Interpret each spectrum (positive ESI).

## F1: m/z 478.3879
LARGE [>30%] | 478.3866 [C29H52NO4+ precursor] 88.1129 [C5H14N+]
SMALL [<10%] | 88.0775 281.0578 461.3712 297.0743
Assignment: Composition C29H52NO4+; not identified further. This scan alone may not settle the call. Estimated probability 0.95. Retention time: 2.7 min.

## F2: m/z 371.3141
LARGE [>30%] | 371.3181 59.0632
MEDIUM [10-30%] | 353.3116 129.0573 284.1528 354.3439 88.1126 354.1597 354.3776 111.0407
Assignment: Reads as siloxane background ion. This scan alone may not settle the call. Estimated probability 0.93. Retention time: 2.8 min.

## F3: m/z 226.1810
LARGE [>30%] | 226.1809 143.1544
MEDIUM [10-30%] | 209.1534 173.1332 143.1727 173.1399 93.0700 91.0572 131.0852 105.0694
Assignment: Small ions: 93.0700 C7H9+. Retention time: 3.1 min.

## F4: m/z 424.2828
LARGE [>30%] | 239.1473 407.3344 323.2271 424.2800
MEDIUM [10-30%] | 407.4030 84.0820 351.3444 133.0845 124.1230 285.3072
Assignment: Unassigned. Retention time: 3.3 min.

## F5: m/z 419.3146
LARGE [>30%] | 419.3154 [C26H43O4+ precursor] 149.0236 [C8H5O3+]
MEDIUM [10-30%] | 275.1624 71.0872 127.1483 [C9H19+] 85.1032 293.1703
SMALL [<10%] | 57.0728 167.0296 296.9465
Assignment: Ion formula probably C26H43O4+. Another ion of the same compound would help confirm this. Estimated probability 0.86. Retention time: 4.7 min.

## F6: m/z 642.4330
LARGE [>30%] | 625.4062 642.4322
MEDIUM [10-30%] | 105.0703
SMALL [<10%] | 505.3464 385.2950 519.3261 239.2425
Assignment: Small ions: 105.0703 C8H9+. Retention time: 4.9 min.

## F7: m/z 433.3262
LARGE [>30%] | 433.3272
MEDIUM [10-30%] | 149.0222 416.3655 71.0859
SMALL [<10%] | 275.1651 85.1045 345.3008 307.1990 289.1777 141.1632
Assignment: Small ions: 141.1632 C10H21+, 71.0859 C5H11+. Retention time: 5.0 min.

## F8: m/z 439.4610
LARGE [>30%] | 439.4651 [C28H59N2O+ precursor] 88.1127 [C5H14N+] 352.3571 [C23H46NO+]
MEDIUM [10-30%] | 239.1471 240.1427 379.2802
SMALL [<10%] | 422.3615 59.0641 272.1589 422.2410
Assignment: Composition C28H59N2O+; not identified further. This scan alone may not settle the call. Estimated probability 0.93. Retention time: 5.1 min.

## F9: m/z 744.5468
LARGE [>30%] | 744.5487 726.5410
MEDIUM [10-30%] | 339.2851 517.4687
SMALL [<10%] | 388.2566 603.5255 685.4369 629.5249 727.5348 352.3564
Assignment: Precursor loses H2O to 726.5410. Retention time: 5.1 min.

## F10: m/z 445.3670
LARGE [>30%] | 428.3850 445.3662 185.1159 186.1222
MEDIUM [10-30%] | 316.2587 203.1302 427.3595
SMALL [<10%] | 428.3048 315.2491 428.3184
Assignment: Ion formula probably C29H49O3+. The call may need more than this one scan. Retention time: 5.5 min.

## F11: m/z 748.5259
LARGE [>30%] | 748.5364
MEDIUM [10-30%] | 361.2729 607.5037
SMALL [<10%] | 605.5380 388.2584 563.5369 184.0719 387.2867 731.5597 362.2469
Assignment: Composition C43H75NO7P+; not identified further. Retention time: 6.2 min.

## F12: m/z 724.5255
LARGE [>30%] | 724.5237 [C41H75NO7P+ precursor] 339.2887 [C21H39O3+] 386.2445 [C20H37NO4P+] 583.5064 [C39H67O3+]
MEDIUM [10-30%] | 337.2730 [C21H37O3+] 388.2607 [C20H39NO4P+]
SMALL [<10%] | 462.2950 706.5138 [C41H73NO6P+] 335.2570 [C21H35O3+] 460.2816 [C23H43NO6P+]
Assignment: A weak lead: PE O-36:5, C41H74NO7P, [M+H]+. Estimated probability 0.64. Retention time: 6.4 min.

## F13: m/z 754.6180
LARGE [>30%] | 736.6054 [C44H82NO7+] 574.5539 [C38H72NO2+] 754.6151 [C44H84NO8+ precursor]
MEDIUM [10-30%] | 262.2530 [C18H32N+] 556.5440 [C38H70NO+]
SMALL [<10%] | 592.5643 [C38H74NO3+] 280.2633 558.5587 544.5417 250.2525
Assignment: A weak lead: HexCer 38:2;O2, C44H83NO8, [M+H]+. Estimated probability 0.65. Retention time: 6.9 min.

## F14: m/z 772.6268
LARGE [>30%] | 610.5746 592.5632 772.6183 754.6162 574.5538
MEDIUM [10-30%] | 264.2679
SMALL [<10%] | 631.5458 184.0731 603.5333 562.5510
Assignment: Precursor loses H2O to 754.6162, C6H10O5 to 610.5746. Retention time: 7.0 min.

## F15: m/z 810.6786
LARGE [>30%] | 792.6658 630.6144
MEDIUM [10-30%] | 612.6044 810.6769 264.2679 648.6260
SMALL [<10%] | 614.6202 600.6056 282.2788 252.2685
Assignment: Ion formula probably C48H92NO8+. Another ion of the same compound would help confirm this. Retention time: 7.8 min.

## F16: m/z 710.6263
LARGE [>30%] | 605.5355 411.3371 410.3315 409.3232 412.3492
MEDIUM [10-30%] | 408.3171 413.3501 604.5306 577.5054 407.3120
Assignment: Ion formula probably C43H84NO6+. Retention time: 8.9 min.

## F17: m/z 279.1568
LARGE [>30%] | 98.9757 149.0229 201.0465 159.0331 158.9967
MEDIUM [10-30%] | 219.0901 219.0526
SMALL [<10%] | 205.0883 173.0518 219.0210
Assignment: Likely calcium adduct ion: CaC10H27N2O4+. Estimated probability 0.73. Retention time: 10.8 min.

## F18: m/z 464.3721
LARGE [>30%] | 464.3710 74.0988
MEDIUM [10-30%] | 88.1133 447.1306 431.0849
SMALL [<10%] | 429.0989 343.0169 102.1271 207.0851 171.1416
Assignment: Ion formula probably C28H50NO4+. This scan alone may not settle the call. Retention time: 10.9 min.

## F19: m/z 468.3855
LARGE [>30%] | 468.3883 [C24H54NO7+ precursor] 283.1759 [C12H27O7+]
MEDIUM [10-30%] | 451.3627 [C24H51O7+]
SMALL [<10%] | 133.0867 88.1135 89.0608 177.1113 102.1289 381.2383 451.4526
Assignment: Ion C24H54NO7+, likely [M+NH4]+ of C24H50O7; structure open. Class: Organooxygen compounds. This scan alone may not settle the call. Estimated probability 0.85. Retention time: 12.4 min.
Candidates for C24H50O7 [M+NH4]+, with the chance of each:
Hexaethylene glycol monododecyl ether, CCCCCCCCCCCCOCCOCCOCCOCCOCCOCCO: 36%
CCCCCCCCCCC(C)OCCOCCOCCOCCOCCOCCO (in silico): 3%
CCCCCCCC(CCCC)OCCOCCOCCOCCOCCOCCO: 3%
something else: 58%

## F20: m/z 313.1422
LARGE [>30%] | 149.0227 [C8H5O3+] 91.0549 [C7H7+] 205.0850 [C12H13O3+] 313.1454 [C19H21O4+ precursor]
SMALL [<10%] | 65.0429 121.0338 252.9931 296.1957 296.2496 296.2126
Assignment: [M+H]+ of C19H20O4; probably Benzyl butyl phthalate, CCCCOC(=O)c1ccccc1C(=O)OCc1ccccc1 or a near isomer. Class: Benzene and substituted derivatives. Estimated probability 0.81. Retention time: 18.1 min.
Candidates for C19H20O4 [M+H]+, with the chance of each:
Benzyl butyl phthalate, CCCCOC(=O)c1ccccc1C(=O)OCc1ccccc1: 45%
something else: 55%

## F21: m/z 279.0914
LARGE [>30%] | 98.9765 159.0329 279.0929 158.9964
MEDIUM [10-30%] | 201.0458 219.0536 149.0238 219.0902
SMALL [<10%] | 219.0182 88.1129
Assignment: Composition C18H16OP+; not identified further. Some main peaks are unassigned, so the spectrum may be mixed. Retention time: 18.1 min.

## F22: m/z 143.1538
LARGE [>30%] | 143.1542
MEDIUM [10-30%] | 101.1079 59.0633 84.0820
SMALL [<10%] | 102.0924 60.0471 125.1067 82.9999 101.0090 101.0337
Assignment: Ion formula probably C8H19N2+. The call may need more than this one scan. Retention time: 18.2 min.

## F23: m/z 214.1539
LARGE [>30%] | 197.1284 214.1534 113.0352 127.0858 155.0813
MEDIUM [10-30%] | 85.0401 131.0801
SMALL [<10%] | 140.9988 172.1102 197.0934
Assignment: Precursor loses NH3 to 197.1284, C3H9N to 155.0813. Ranked ion formulas (unconfirmed): C10H20N3O2+, score 0.95. The first would be C10H19N3O2 as [M+H]+. Assuming C10H20N3O2+: assigned ions: 197.1284 C10H17N2O2+, 155.0813 C7H11N2O2+, 127.0858 C6H11N2O+, 113.0352 C4H5N2O2+, 85.0401 C3H5N2O+. Retention time: 18.2 min.

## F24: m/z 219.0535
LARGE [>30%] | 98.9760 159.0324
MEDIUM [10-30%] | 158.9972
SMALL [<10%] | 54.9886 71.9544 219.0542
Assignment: Reads as metal adduct ion. Estimated probability 0.60. Retention time: 18.2 min.

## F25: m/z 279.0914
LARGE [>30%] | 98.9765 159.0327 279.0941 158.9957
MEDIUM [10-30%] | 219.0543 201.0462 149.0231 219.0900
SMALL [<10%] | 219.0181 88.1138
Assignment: Reads as metal adduct ion. Estimated probability 0.62. Retention time: 18.3 min.

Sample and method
Study design: Lipidomics of plasma, kidney, sciatic nerve and retina from control (db/m) and diabetic (db/db) mice. The study compares diabetic with control animals within each tissue to look at microvascular complications.
Sample metadata: run type: pooled QC
Title: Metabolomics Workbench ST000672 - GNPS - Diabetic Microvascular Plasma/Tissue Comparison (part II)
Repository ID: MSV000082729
